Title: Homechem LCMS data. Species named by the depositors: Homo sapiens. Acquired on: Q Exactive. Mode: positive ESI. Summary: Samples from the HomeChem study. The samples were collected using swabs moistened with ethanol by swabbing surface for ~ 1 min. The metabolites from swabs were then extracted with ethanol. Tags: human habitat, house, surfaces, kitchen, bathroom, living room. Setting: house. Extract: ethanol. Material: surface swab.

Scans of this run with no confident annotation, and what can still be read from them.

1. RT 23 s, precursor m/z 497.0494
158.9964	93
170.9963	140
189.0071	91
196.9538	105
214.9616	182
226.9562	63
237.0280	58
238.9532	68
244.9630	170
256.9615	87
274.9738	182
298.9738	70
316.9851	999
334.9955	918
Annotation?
Probably not a sample metabolite as such: iron adduct ion, FeC18H21N2O11+. Estimated probability 0.63.

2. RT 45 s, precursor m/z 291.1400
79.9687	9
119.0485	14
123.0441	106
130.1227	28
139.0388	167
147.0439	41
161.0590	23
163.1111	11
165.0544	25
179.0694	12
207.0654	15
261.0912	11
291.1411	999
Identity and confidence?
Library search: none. No formula scored well. Small ions: 123.0441 C7H7O2+.

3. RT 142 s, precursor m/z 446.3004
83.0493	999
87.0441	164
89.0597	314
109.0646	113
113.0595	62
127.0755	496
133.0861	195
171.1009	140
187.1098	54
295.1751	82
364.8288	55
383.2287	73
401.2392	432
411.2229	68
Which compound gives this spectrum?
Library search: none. No formula scored well. Small ions: 133.0861 C6H13O3+, 127.0755 C7H11O2+, 113.0595 C6H9O2+, 109.0646 C7H9O+, 89.0597 C4H9O2+, 87.0441 C4H7O2+, 83.0493 C5H7O+. Possible markers: 133.0861 (polyethylene glycol unit), 89.0597 (polyethylene glycol unit).

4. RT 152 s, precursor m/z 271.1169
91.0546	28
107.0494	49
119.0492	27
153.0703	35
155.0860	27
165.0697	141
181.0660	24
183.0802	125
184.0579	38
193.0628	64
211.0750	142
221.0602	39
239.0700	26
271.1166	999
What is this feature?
Probably not a sample metabolite as such: calcium adduct ion, CaC11H23N2OS+. Estimated probability 0.51.

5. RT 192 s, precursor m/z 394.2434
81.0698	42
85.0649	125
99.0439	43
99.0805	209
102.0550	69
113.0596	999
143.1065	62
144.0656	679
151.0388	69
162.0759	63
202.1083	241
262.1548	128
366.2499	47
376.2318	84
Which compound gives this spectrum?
Best ion formula, uncertain: C18H36NO8+. This ion alone may not settle the call. Estimated probability 0.66.
Peak assignments: 81.0698 C6H9+ | 85.0649 C5H9O+ | 99.0439 C5H7O2+ | 99.0805 C6H11O+ | 102.0550 C4H8NO2+ | 113.0596 C6H9O2+ | 143.1065 C8H15O2+ | 144.0656 C6H10NO3+ | 151.0388 C8H7O3+ | 162.0759 C6H12NO4+ | 202.1083 C9H16NO4+ loss of C9H20O4 | 366.2499 C17H36NO7+ loss of CO | 376.2318 C18H34NO7+ loss of H2O

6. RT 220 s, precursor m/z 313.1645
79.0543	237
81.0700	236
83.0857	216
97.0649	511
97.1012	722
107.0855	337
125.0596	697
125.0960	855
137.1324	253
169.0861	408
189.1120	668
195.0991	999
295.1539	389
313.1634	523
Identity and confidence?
C16H25O6+; most likely C16H24O6 as [M+H]+. No structure assigned. Estimated probability 0.82.
Peak assignments: 79.0543 C6H7+ | 81.0700 C6H9+ | 83.0857 C6H11+ | 97.0649 C6H9O+ | 97.1012 C7H13+ | 107.0855 C8H11+ | 125.0596 C7H9O2+ loss of C9H16O4 | 125.0960 C8H13O+ loss of C8H12O5 | 137.1324 C10H17+ loss of C6H8O6 | 169.0861 C9H13O3+ loss of C7H12O3 | 189.1120 C9H17O4+ loss of C7H8O2 | 295.1539 C16H23O5+ loss of H2O | 313.1634 C16H25O6+ precursor

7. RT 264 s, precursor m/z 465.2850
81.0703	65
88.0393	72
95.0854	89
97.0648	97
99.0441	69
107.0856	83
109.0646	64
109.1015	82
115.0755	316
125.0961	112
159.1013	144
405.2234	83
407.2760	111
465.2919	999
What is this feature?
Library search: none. No formula scored well. Small ions: 159.1013 C8H15O3+, 125.0961 C8H13O+, 115.0755 C6H11O2+, 109.1015 C8H13+, 109.0646 C7H9O+, 107.0856 C8H11+, 99.0441 C5H7O2+, 97.0648 C6H9O+, 95.0854 C7H11+, 88.0393 C3H6NO2+, 81.0703 C6H9+.

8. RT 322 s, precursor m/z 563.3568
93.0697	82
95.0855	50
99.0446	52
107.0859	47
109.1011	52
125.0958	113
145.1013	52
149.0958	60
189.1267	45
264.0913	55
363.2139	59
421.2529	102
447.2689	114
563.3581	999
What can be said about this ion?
Best ion formula, uncertain: C32H51O8+. A better scan would help confirm this. Estimated probability 0.75.
Peak assignments: 93.0697 C7H9+ | 95.0855 C7H11+ | 99.0446 C5H7O2+ | 107.0859 C8H11+ | 109.1011 C8H13+ | 125.0958 C8H13O+ | 145.1013 C11H13+ | 149.0958 C10H13O+ | 189.1267 C13H17O+ | 563.3581 C32H51O8+ precursor

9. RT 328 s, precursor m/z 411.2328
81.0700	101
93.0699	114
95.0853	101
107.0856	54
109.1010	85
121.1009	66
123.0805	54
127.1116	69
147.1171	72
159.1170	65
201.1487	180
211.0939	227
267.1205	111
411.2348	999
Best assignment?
Best ion formula, uncertain: C20H36NaO7+.
Peak assignments: 81.0700 C6H9+ | 93.0699 C7H9+ | 95.0853 C7H11+ | 107.0856 C8H11+ | 109.1010 C8H13+ | 121.1009 C9H13+ | 123.0805 C8H11O+ | 127.1116 C8H15O+ | 147.1171 C11H15+ | 159.1170 C12H15+ | 201.1487 C11H21O3+ | 211.0939 C9H16NaO4+ | 267.1205 C12H20NaO5+ loss of C8H16O2 | 411.2348 C20H36NaO7+ precursor

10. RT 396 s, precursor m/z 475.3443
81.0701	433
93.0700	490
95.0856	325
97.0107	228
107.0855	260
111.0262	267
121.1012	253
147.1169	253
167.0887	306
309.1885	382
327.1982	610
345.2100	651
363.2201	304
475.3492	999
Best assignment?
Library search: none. Candidate ion formulas, none certain: C26H51O5S+, score 0.31. Small ions: 147.1169 C11H15+, 121.1012 C9H13+, 107.0855 C8H11+, 95.0856 C7H11+, 93.0700 C7H9+, 81.0701 C6H9+.

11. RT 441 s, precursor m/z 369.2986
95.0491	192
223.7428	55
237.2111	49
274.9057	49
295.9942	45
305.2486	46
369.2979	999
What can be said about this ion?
Best ion formula, uncertain: C22H41O4+. A better scan would help confirm this. Estimated probability 0.90.
Peak assignments: 95.0491 C6H7O+ | 305.2486 C20H33O2+ loss of C2H8O2 | 369.2979 C22H41O4+ precursor

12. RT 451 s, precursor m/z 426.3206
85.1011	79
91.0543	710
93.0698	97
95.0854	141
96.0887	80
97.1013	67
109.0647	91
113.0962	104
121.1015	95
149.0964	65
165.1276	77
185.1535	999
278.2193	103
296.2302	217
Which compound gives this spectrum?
Best ion formula, uncertain: C24H44NO5+. Estimated probability 0.79.
Peak assignments: 85.1011 C6H13+ | 91.0543 C7H7+ | 93.0698 C7H9+ | 95.0854 C7H11+ | 97.1013 C7H13+ | 109.0647 C7H9O+ | 113.0962 C7H13O+ | 121.1015 C9H13+ | 149.0964 C10H13O+ | 165.1276 C11H17O+ | 185.1535 C11H21O2+

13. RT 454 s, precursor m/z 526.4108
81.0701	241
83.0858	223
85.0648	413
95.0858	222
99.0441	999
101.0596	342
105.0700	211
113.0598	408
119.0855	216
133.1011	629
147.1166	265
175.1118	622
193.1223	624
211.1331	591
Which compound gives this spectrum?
C30H56NO6+; most likely C30H52O6 as [M+NH4]+. No structure assigned. Estimated probability 0.88.
Peak assignments: 81.0701 C6H9+ | 83.0858 C6H11+ | 85.0648 C5H9O+ | 95.0858 C7H11+ | 99.0441 C5H7O2+ | 101.0596 C5H9O2+ | 105.0700 C8H9+ | 113.0598 C6H9O2+ | 119.0855 C9H11+ | 133.1011 C10H13+ | 147.1166 C11H15+ | 175.1118 C12H15O+ | 193.1223 C12H17O2+ | 211.1331 C12H19O3+

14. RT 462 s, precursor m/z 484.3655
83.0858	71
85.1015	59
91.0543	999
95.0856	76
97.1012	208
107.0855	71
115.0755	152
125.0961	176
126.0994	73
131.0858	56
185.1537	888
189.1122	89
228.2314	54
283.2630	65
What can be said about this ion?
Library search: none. No formula scored well. Small ions: 131.0858 C10H11+, 125.0961 C8H13O+, 115.0755 C6H11O2+, 107.0855 C8H11+, 97.1012 C7H13+, 95.0856 C7H11+, 91.0543 C7H7+, 85.1015 C6H13+, 83.0858 C6H11+. Possible markers: 91.0543 (benzyl or tropylium).

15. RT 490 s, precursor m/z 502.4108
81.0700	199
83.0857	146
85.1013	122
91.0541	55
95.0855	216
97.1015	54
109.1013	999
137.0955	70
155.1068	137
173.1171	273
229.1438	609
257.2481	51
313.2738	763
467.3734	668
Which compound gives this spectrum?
Best ion formula, uncertain: C28H56NO6+.
Peak assignments: 81.0700 C6H9+ | 83.0857 C6H11+ | 85.1013 C6H13+ | 91.0541 C7H7+ | 95.0855 C7H11+ | 97.1015 C7H13+ | 109.1013 C8H13+ | 137.0955 C9H13O+ | 155.1068 C9H15O2+ | 173.1171 C9H17O3+ | 229.1438 C12H21O4+ | 257.2481 C16H33O2+ | 313.2738 C19H37O3+ loss of C9H19NO3 | 467.3734 C28H51O5+ loss of H2O + NH3
